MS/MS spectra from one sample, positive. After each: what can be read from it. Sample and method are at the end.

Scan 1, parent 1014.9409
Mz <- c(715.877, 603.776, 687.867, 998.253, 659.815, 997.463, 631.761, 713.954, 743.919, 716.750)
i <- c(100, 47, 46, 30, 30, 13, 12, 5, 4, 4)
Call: Tentative composition C65H124NO6+. A better scan would help confirm this. Eluted at 4429 s.

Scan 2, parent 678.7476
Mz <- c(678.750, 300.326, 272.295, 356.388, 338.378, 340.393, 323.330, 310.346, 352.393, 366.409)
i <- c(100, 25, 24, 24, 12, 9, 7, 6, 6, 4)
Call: Tentative formulas, best first: C46H96NO+, score 0.48. Eluted at 4501 s.

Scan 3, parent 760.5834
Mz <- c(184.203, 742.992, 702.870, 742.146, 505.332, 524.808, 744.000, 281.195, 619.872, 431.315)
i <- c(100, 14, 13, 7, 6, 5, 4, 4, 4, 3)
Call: Composition C42H83NO8P+; not identified further. Eluted at 4601 s.

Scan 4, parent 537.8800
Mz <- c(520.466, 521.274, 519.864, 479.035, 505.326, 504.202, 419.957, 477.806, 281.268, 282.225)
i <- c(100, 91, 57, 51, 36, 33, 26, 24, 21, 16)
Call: Reads as inorganic or metal-containing ion. A better scan would help confirm this. Confidence 0.78. Eluted at 4558 s.

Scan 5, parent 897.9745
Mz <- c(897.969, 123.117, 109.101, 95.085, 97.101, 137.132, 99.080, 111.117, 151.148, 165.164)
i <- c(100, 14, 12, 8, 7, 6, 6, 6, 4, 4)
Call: Low-mass fragments fit 165.164 C12H21+, 151.148 C11H19+, 137.132 C10H17+, 123.117 C9H15+, 111.117 C8H15+, 109.101 C8H13+, 97.101 C7H13+, 95.085 C7H11+. Eluted at 4441 s.

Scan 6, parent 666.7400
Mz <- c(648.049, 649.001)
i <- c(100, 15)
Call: Reads as inorganic or metal-containing ion. A better scan would help confirm this. Confidence 0.74. Eluted at 4486 s.

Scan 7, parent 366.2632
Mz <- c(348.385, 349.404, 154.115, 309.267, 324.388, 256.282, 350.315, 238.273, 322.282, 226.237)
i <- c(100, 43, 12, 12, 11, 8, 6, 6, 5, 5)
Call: Tentative composition C21H36NO4+. A better scan would help confirm this. Much of the strong signal is not assigned to this ion. Eluted at 4596 s.

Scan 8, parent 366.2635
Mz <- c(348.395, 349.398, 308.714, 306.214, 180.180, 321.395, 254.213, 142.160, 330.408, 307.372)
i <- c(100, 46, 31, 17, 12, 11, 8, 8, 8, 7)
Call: Tentative composition C21H36NO4+. A better scan would help confirm this. Much of the strong signal is not assigned to this ion. Eluted at 4533 s.

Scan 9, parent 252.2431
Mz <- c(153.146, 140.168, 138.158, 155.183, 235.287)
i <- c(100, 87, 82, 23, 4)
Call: Composition C15H30N3+; not identified further. A better scan would help confirm this. Much of the strong signal is not assigned to this ion. Eluted at 4542 s.

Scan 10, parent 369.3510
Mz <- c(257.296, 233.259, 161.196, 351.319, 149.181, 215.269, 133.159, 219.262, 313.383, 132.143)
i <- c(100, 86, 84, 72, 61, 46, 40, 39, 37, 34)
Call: Composition C27H45+; not identified further. A better scan would help confirm this. Much of the strong signal is not assigned to this ion. Eluted at 4509 s.

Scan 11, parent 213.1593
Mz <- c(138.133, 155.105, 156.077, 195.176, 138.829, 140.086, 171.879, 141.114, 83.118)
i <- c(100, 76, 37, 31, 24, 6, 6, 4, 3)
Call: Tentative composition C11H21N2O2+. Much of the strong signal is not assigned to this ion. Eluted at 4466 s.

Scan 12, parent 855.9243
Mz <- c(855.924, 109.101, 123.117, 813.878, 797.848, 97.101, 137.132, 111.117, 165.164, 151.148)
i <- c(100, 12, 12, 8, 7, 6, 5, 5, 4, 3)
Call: Precursor loses C3H6 to 813.878. Low-mass fragments fit 165.164 C12H21+, 151.148 C11H19+, 137.132 C10H17+, 123.117 C9H15+, 111.117 C8H15+, 109.101 C8H13+, 97.101 C7H13+. Eluted at 4430 s.

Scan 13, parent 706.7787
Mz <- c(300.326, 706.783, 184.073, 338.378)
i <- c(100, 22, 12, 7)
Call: Tentative formulas, best first: C48H100NO+, score 0.62. Assuming C48H100NO+: main product ions: 338.378 C23H48N+, 300.326 C19H42NO+. Eluted at 4544 s.

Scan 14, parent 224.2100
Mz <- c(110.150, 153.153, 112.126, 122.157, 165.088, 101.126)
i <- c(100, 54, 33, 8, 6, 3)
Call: Composition C13H26N3+; not identified further. A better scan would help confirm this. Much of the strong signal is not assigned to this ion. Eluted at 4551 s.

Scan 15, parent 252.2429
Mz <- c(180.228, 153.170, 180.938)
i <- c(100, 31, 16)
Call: Composition C15H30N3+; not identified further. A better scan would help confirm this. Much of the strong signal is not assigned to this ion. Eluted at 4476 s.

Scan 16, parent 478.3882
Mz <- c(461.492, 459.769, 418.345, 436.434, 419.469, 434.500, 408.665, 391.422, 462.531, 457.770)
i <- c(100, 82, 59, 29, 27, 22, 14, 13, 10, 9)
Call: Tentative composition C29H52NO4+. Eluted at 4568 s.

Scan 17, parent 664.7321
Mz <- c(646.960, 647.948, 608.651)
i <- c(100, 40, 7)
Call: Reads as inorganic or metal-containing ion. A better scan would help confirm this. Confidence 0.77. Eluted at 4505 s.

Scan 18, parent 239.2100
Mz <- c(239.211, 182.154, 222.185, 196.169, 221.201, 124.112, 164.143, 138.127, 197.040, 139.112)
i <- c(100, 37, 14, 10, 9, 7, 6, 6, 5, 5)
ann <- c("C14H27N2O+ (precursor)", "C11H20NO+ loss of C3H7N", "C14H24NO+ loss of NH3", "C12H22NO+ loss of C2H5N", "C14H25N2+ loss of H2O", "C8H14N+ loss of C6H13NO", "C11H18N+ loss of C3H9NO", "C9H16N+ loss of C5H11NO", NA, "C9H15O+ loss of C5H12N2")
Call: Likely formula C14H26N2O ([M+H]+, ion C14H27N2O+). Confidence 0.71. Eluted at 4592 s.

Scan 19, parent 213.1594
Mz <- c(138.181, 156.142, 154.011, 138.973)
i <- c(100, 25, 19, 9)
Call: Tentative composition C11H21N2O2+. Much of the strong signal is not assigned to this ion. Eluted at 4593 s.

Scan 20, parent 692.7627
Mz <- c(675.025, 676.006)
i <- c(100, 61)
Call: Reads as inorganic or metal-containing ion. A better scan would help confirm this. Confidence 0.72. Eluted at 4526 s.

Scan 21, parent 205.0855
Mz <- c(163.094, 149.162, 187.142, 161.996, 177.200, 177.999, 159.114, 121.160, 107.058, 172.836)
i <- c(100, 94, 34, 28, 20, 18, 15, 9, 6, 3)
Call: Composition C12H13O3+; not identified further. A better scan would help confirm this. Much of the strong signal is not assigned to this ion. Eluted at 4566 s.

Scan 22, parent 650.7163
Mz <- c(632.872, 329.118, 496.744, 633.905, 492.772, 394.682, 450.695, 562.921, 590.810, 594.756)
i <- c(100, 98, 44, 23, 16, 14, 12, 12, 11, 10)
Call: Tentative composition C44H92NO+. A better scan would help confirm this. Eluted at 4494 s.

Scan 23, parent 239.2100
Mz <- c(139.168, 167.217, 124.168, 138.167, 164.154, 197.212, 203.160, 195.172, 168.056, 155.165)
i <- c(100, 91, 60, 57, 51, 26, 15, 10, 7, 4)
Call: Composition C14H27N2O+; not identified further. A better scan would help confirm this. Much of the strong signal is not assigned to this ion. Eluted at 4527 s.

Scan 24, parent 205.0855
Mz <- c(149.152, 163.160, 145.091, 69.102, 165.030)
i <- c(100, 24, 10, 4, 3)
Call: Tentative composition C12H13O3+. Much of the strong signal is not assigned to this ion. Eluted at 4500 s.

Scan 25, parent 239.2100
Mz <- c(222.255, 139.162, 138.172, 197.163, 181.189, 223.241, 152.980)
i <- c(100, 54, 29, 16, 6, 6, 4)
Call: Composition C14H27N2O+; not identified further. A better scan would help confirm this. Much of the strong signal is not assigned to this ion. Eluted at 4464 s.

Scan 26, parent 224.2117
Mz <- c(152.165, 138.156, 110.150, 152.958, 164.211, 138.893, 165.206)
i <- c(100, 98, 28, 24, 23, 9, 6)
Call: Composition C13H26N3+; not identified further. A better scan would help confirm this. Much of the strong signal is not assigned to this ion. Eluted at 4483 s.

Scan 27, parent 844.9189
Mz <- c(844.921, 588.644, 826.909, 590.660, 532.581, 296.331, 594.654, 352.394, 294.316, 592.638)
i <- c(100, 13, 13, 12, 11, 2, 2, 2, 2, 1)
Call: Precursor loses H2O to 826.909. Eluted at 4429 s.

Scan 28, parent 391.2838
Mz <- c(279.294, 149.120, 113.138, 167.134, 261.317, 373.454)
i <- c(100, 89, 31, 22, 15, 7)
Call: Tentative composition C24H39O4+. A better scan would help confirm this. Much of the strong signal is not assigned to this ion. Eluted at 4518 s.

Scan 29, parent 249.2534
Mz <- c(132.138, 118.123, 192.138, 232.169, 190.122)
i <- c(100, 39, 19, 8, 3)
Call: Low-mass fragments fit 132.138 C7H18NO+, 118.123 C6H16NO+. Eluted at 4503 s.

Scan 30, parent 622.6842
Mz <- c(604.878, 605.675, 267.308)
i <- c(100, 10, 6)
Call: Tentative composition C42H88NO+. Eluted at 4604 s.

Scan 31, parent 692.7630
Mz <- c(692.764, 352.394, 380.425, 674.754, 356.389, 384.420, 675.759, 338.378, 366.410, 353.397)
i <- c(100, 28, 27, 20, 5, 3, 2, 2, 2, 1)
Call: Reads as inorganic or metal-containing ion. A better scan would help confirm this. Confidence 0.76. Eluted at 4463 s.

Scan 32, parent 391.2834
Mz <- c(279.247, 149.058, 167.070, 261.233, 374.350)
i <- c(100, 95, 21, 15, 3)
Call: Tentative composition C24H39O4+. Much of the strong signal is not assigned to this ion. Eluted at 4454 s.

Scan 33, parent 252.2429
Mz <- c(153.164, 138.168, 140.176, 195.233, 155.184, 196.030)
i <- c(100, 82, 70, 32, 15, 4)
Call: Composition C15H30N3+; not identified further. A better scan would help confirm this. Much of the strong signal is not assigned to this ion. Eluted at 4604 s.

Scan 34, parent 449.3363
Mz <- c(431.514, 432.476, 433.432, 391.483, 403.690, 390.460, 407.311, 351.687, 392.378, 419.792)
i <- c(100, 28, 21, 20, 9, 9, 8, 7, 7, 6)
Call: Tentative composition C26H45N2O4+. A better scan would help confirm this. Much of the strong signal is not assigned to this ion. Eluted at 4590 s.

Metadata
Organism or sample type: Homo sapiens
Acquired on: LTQ Orbitrap Velos
Method: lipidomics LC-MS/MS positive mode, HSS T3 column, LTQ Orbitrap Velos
Time: 24 h
Treatment: mock infection
Material: primary human airway epithelial cells
Title: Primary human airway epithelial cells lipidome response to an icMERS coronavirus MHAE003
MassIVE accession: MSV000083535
